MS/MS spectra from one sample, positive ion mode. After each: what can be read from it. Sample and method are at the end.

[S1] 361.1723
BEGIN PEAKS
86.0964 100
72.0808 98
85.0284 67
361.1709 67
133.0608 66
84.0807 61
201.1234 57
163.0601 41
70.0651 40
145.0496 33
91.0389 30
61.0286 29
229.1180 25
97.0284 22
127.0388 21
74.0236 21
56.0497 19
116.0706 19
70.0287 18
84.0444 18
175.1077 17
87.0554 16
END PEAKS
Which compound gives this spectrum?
Ion C14H25N4O7+, likely [M+H]+ of C14H24N4O7; structure open. This scan alone may not settle the call. Estimated probability 0.90. RT = 1.1 min.
Assigned peaks: 56.0497 C3H6N+; 61.0286 C2H5O2+; 70.0287 C3H4NO+; 70.0651 C4H8N+; 72.0808 C4H10N+; 74.0236 C2H4NO2+; 84.0444 C4H6NO+; 84.0807 C5H10N+; 85.0284 C4H5O2+; 86.0964 C5H12N+; 87.0554 C3H7N2O+; 91.0389 C3H7O3+; 97.0284 C5H5O2+; 116.0706 C5H10NO2+; 127.0388 C6H7O3+; 133.0608 C4H9N2O3+; 145.0496 C6H9O4+; 163.0601 C6H11O5+; 175.1077 C7H15N2O3+; 201.1234 C9H17N2O3+; 229.1180 C10H17N2O4+; 361.1709 C14H25N4O7+ precursor

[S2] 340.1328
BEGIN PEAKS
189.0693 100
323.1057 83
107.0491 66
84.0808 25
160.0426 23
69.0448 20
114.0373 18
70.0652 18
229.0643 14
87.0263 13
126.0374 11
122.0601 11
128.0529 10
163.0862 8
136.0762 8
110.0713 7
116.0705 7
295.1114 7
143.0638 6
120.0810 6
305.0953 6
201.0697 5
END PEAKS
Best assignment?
Tentatively CC1(C)SC(CNC(=O)C(N)c2ccc(O)cc2)NC1C(=O)O (C15H21N3O4S, [M+H]+). Class: Carboxylic acids and derivatives. Estimated probability 0.67. RT = 1.2 min.
Assigned peaks: 69.0448 C3H5N2+; 70.0652 C4H8N+; 84.0808 C5H10N+; 87.0263 C4H7S+; 107.0491 C7H7O+; 110.0713 C5H8N3+; 114.0373 C5H8NS+; 116.0705 C5H10NO2+; 120.0810 C8H10N+; 122.0601 C7H8NO+; 126.0374 C6H8NS+; 128.0529 C6H10NS+; 136.0762 C8H10NO+; 143.0638 C6H11N2S+; 160.0426 C6H10NO2S+; 163.0862 C9H11N2O+; 189.0693 C7H13N2O2S+; 201.0697 C8H13N2O2S+; 229.0643 C9H13N2O3S+; 295.1114 C14H19N2O3S+ (CH3NO lost); 305.0953 C15H17N2O3S+ (H2O + NH3 lost); 323.1057 C15H19N2O4S+ (NH3 lost)
Ranked candidates for C15H21N3O4S [M+H]+: CC1(C)SC(CNC(=O)C(N)c2ccc(O)cc2)NC1C(=O)O, p=67%; other, p=33%

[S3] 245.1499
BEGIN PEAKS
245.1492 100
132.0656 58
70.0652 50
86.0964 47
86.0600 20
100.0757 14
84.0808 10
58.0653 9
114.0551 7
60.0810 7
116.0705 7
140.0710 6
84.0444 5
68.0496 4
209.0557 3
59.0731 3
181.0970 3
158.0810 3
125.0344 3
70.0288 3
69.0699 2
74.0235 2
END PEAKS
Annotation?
Ion C11H21N2O4+, likely [M+H]+ of C11H20N2O4; structure open. Class: Carboxylic acids and derivatives. Estimated probability 0.78. RT = 1.1 min.
Assigned peaks: 58.0653 C3H8N+; 60.0810 C3H10N+; 68.0496 C4H6N+; 69.0699 C5H9+; 70.0288 C3H4NO+; 70.0652 C4H8N+; 74.0235 C2H4NO2+; 84.0444 C4H6NO+; 84.0808 C5H10N+; 86.0600 C4H8NO+; 86.0964 C5H12N+; 100.0757 C5H10NO+; 114.0551 C5H8NO2+; 116.0705 C5H10NO2+; 125.0344 C5H5N2O2+; 132.0656 C5H10NO3+; 140.0710 C7H10NO2+; 158.0810 C7H12NO3+ (C4H9NO lost); 181.0970 C9H13N2O2+ (C2H8O2 lost); 245.1492 C11H21N2O4+ precursor
Ranked candidates for C11H20N2O4 [M+H]+: isoleucyl-hydroxyproline, CCC(C)C(N)C(=O)N1CC(O)CC1C(=O)O, p=10%; CC(C)CC(N)C(=O)N1CC(O)CC1C(=O)O, p=9%; other, p=81%

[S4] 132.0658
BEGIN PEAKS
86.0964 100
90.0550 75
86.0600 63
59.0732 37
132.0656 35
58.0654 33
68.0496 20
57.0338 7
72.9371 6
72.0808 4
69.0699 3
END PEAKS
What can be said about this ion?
Ion C5H10NO3+, likely [M+H]+ of C5H9NO3; structure open. Class: Carboxylic acids and derivatives. Estimated probability 0.93. RT = 1.1 min.
Assigned peaks: 57.0338 C3H5O+ (C2H5NO2 lost); 58.0654 C3H8N+ (C2H2O3 lost); 68.0496 C4H6N+ (CH2O2 + H2O lost); 86.0600 C4H8NO+ (CH2O2 lost); 90.0550 C3H8NO2+ (C2H2O lost); 132.0656 C5H10NO3+ precursor
Ranked candidates for C5H9NO3 [M+H]+: N-acetylalanine, CC(=O)NC(C)C(=O)O, p=47%; N-Acetyl-beta-alanine, CC(=O)NCCC(=O)O, p=3%; other, p=50%

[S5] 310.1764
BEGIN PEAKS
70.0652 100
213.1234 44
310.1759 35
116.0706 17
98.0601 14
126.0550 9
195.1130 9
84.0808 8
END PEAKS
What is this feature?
Likely Pro-Pro-Pro, O=C(O)C1CCCN1C(=O)C1CCCN1C(=O)C1CCCN1 or a close isomer (C15H23N3O4, [M+H]+). Class: Polypeptides. Estimated probability 0.79. RT = 1.2 min.
Assigned peaks: 70.0652 C4H8N+; 84.0808 C5H10N+; 98.0601 C5H8NO+; 116.0706 C5H10NO2+; 126.0550 C6H8NO2+; 195.1130 C10H15N2O2+; 213.1234 C10H17N2O3+ (C5H7NO lost); 310.1759 C15H24N3O4+ precursor
Ranked candidates for C15H23N3O4 [M+H]+: Pro-Pro-Pro, O=C(O)C1CCCN1C(=O)C1CCCN1C(=O)C1CCCN1, p=79%; other, p=21%

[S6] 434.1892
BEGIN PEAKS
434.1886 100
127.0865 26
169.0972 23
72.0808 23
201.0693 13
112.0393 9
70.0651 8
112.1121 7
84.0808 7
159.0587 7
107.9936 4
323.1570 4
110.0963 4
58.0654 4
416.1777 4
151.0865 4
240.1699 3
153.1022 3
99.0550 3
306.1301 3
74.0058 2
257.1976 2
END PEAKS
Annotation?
Ion C17H32N5O4S2+, likely [M+H]+ of C17H31N5O4S2; structure open. Class: Carboxylic acids and derivatives. Estimated probability 0.85. RT = 1.1 min.
Assigned peaks: 58.0654 C3H8N+; 70.0651 C4H8N+; 72.0808 C4H10N+; 74.0058 C2H4NS+; 84.0808 C5H10N+; 99.0550 C4H7N2O+; 107.9936 C2H6NS2+; 110.0963 C7H12N+; 112.0393 C5H6NO2+; 112.1121 C7H14N+; 127.0865 C6H11N2O+; 151.0865 C8H11N2O+; 153.1022 C8H13N2O+; 159.0587 C6H11N2OS+; 169.0972 C8H13N2O2+; 240.1699 C12H22N3O2+; 257.1976 C12H25N4O2+; 306.1301 C12H24N3O2S2+; 323.1570 C12H27N4O2S2+; 416.1777 C17H30N5O3S2+ (H2O lost); 434.1886 C17H32N5O4S2+ precursor

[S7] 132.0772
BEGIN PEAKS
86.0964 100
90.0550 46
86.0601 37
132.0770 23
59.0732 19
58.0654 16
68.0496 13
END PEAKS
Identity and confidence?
The ion is C4H10N3O2+. RT = 1.1 min

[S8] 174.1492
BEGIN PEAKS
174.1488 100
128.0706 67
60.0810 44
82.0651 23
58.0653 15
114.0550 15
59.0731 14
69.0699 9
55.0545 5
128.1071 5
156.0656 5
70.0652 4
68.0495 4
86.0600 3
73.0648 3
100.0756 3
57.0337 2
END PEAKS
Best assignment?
The ion is C9H20NO2+. Estimated probability 0.98. RT = 1.2 min.
Assigned peaks: 55.0545 C4H7+; 58.0653 C3H8N+; 60.0810 C3H10N+; 68.0495 C4H6N+; 69.0699 C5H9+; 70.0652 C4H8N+; 73.0648 C4H9O+; 82.0651 C5H8N+ (C4H12O2 lost); 86.0600 C4H8NO+ (C5H12O lost); 128.1071 C7H14NO+ (C2H6O lost); 174.1488 C9H20NO2+ precursor

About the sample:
Source: Mus musculus
Mass spectrometer: Q Exactive
Study design: Fecal metabolomes of mice made hyperglycemic with streptozotocin or given a sham vehicle, then treated with antibiotic. The study asks how hyperglycemia affects gut metabolome resilience to antibiotic treatment.
Strain: C57BL/6J
Material: feces
Method: Q Exactive
Data set: Hyperglycemic Gut Antibiotic Resilience
Tags: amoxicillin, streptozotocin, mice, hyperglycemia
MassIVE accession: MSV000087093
